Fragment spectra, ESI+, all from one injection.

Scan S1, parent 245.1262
strong (>30%): 70.0647 [C4H8N+ loss of C10H9NO2] 120.0807 [C8H10N+ loss of C6H7NO2] 154.0741 [C7H10N2O2+•]
medium (5-30%): 98.0585 98.0961 [C6H12N+ loss of C8H5NO2] 145.1042 159.0928 172.1104 217.1330 [C13H17N2O+ loss of CO] 245.1301 [precursor]
Annotation?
Tentatively cyclo(L-Phe-D-Pro), O=C1NC(Cc2ccccc2)C(=O)N2CCCC12 or a related isomer (C14H16N2O2, [M+H]+). Likely class: Carboxylic acids and derivatives. tR 747 s.
Candidates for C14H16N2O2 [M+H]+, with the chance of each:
  cyclo(L-Phe-D-Pro), O=C1NC(Cc2ccccc2)C(=O)N2CCCC12 0.58
  other 0.42

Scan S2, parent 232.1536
strong (>30%): 164.0931 [C7H10N5+ loss of C5H8]
medium (5-30%): 57.0699 [C4H9+ loss of C8H9N5] 69.0696 [C5H9+ loss of C7H9N5] 97.9920 147.0653 165.0956 176.0918 188.1441 215.0841 232.1552 [precursor]
Which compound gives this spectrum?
Best ion formula, uncertain: C12H18N5+. tR 714 s.

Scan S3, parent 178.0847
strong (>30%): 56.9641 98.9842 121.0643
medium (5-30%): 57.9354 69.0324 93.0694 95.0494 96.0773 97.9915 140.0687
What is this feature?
Ion formula C10H12NO2+; adduct and structure open. Much of the strong signal is not assigned to this ion. tR 645 s.

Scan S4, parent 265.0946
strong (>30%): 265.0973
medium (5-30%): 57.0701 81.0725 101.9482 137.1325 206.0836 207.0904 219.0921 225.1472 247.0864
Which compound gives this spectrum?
Ion formula C16H13N2O2+; adduct and structure open. tR 778 s.

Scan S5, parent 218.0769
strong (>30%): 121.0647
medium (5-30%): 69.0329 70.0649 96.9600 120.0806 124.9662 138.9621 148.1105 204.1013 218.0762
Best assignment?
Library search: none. No formula scored well. By mass alone: 121.0647 C8H9O+, 120.0806 C8H10N+, 70.0649 C4H8N+. Often a marker: 70.0649 (proline immonium); isomers are possible. tR 645 s.

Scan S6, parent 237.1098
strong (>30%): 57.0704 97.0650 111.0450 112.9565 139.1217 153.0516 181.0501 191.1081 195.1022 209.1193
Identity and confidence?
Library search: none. No formula scored well. Mass differences fit C2H2O to 195.1022, C4H8 to 181.0501. By mass alone: 97.0650 C6H9O+, 57.0704 C4H9+. tR 729 s.

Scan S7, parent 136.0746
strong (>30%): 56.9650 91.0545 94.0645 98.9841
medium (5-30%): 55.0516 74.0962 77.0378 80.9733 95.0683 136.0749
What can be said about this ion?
Ion formula C8H10NO+; adduct and structure open. Much of the strong signal is not assigned to this ion. tR 704 s.

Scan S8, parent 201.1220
strong (>30%): 69.0695 [C5H9+ loss of C4H8N2O3] 84.0440 [C4H6NO+ loss of C5H11NO2] 84.0808 [C5H10N+ loss of C4H7NO3] 98.9769 100.0390 [C4H6NO2+ loss of C5H11NO]
medium (5-30%): 67.0546 [C5H7+ loss of C4H10N2O3] 72.0438 [C3H6NO+ loss of C6H11NO2] 112.0410 149.1044 165.1017 [C9H13N2O+ loss of 2 H2O]
Identity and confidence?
Ion C9H17N2O3+, likely [M+H]+ of C9H16N2O3; structure open. tR 650 s.

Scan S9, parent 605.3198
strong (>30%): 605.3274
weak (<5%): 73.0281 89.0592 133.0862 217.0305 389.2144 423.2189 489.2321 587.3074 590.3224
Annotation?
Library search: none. No formula scored well. By mass alone: 133.0862 C6H13O3+, 89.0592 C4H9O2+, 73.0281 C3H5O2+. Often a marker: 133.0862 (polyethylene glycol unit), 89.0592 (polyethylene glycol unit); isomers are possible. tR 721 s.

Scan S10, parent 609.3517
strong (>30%): 609.3580 [precursor]
weak (<5%): 167.1177 [C9H15N2O+] 267.1323 349.2227 365.2162 367.2336 368.2330 467.2473 [C20H36N4NaO7+ loss of C7H14N2O] 484.1234 509.3040 [C22H42N6NaO6+ loss of C5H8O2]
What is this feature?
[M+Na]+ of C27H50N6O8; probably CC(=O)NCCCCCNC(=O)CCC(=O)NCCCCCN(O)C(=O)CCC(=O)NCCCCCN(O)C(C)=O or a near isomer. Another ion of the same compound would help confirm this. tR 675 s.

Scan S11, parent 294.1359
strong (>30%): 210.0813 [C8H12N5S+ loss of C5H8O] 294.1392 [precursor]
medium (5-30%): 211.0836 276.1280 [C13H18N5S+ loss of H2O]
weak (<5%): 57.0699 162.0776 [C7H8N5+ loss of C6H12OS] 195.0575 212.0785 214.9173 238.1165
Annotation?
Ion C13H20N5OS+, likely [M+H]+ of C13H19N5OS; structure open. tR 693 s.

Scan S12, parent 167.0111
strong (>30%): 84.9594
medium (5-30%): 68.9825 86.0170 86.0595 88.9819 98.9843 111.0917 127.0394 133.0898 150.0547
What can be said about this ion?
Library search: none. No formula scored well. tR 701 s.

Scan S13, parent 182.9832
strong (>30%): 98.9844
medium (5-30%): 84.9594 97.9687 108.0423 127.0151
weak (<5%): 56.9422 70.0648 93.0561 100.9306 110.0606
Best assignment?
Likely inorganic or metal-containing ion. tR 745 s.

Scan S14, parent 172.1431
strong (>30%): 57.0333 [C3H5O+ loss of C5H13N3] 98.0716 [C4H8N3+ loss of C4H10O]
medium (5-30%): 56.0493 [C3H6N+ loss of C5H12N2O] 57.0697 [C4H9+ loss of C4H9N3O]
weak (<5%): 58.0371 79.0166 99.0728 117.0691
Which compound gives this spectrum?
Ion C8H18N3O+, likely [M+H]+ of C8H17N3O; structure open. tR 688 s.

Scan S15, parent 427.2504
strong (>30%): 144.1021 [C7H14NO2+] 168.1022 [C9H14NO2+] 201.1245 243.1340 [C11H19N2O4+ loss of C9H16N2O2] 267.1339 [C13H19N2O4+ loss of C7H16N2O2]
medium (5-30%): 84.0794 100.0399 [C4H6NO2+] 161.1278 [C7H17N2O2+] 185.1272 268.1376
Identity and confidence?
Best ion formula, uncertain: C20H35N4O6+. tR 688 s.

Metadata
Sample origin: Streptomyces sp.
Preparation in this study: Extracts of broth and mycelium from cultures in medium A and GYM, some with XAD resin; Agilent 6550 Q-TOF LC-MS; data converted to mzXML.
This injection: material: culture broth; strain: CBMAI 2043; medium: GYM
Study: Endophytic Streptomyces sp. CBMAI 2043
